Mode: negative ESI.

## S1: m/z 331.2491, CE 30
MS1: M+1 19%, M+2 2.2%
strong (>30%): 331.2488 [C18H35O5- precursor]
medium (5-30%): 313.2382 [C18H33O4- loss of H2O]
weak (<5%): 329.2324 157.1236 [C9H17O2-] 127.1123 [C8H15O-] 171.1026 [C9H15O3-] 69.0553 295.2274 [C18H31O3- loss of 2 H2O] 187.1339 [C10H19O3-] 125.0967 [C8H13O-]
Interpretation: C18H35O5-; most likely C18H36O5 as [M-H]-. No structure assigned. Class: Fatty Acyls. tR 11.2 min.
Possible structures for C18H36O5 [M-H]- (probability): Isophloionolic acid, O=C(O)CCCCCCCC(O)C(O)CCCCCCCCO: 30%; 9,10,11-trihydroxyoctadecanoic acid, CCCCCCCC(O)C(O)C(O)CCCCCCCC(=O)O: 19%; 9,10,13-trihydroxystearic acid, CCCCCC(O)CCC(O)C(O)CCCCCCCC(=O)O: 3%; something else: 48%

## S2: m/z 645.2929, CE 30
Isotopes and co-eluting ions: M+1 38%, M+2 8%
strong (>30%): 645.2927 [C35H41N4O8- precursor] 613.2662 [C34H37N4O7- loss of CH4O] 152.0716 [C8H10NO2-]
medium (5-30%): 489.1913 [C29H29O7-] 569.2764 [C33H37N4O5- loss of C2H4O3] 279.1137 [C17H15N2O2-] 237.1029 [C15H13N2O-] 124.0766 [C7H10NO-] 448.1867 [C25H26N3O5-] 120.0819 [C8H10N-]
Interpretation: Tentative composition C35H41N4O8-. This ion alone may not settle the call. tR 11.2 min.

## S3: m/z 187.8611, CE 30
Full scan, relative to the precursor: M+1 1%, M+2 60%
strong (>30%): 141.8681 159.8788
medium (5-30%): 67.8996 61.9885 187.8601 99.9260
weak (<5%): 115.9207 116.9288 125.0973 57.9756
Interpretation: Likely inorganic or metal-containing ion. tR 11.2 min.

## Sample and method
Mass spectrometer: Thermo Scientific Q Exactive Plus
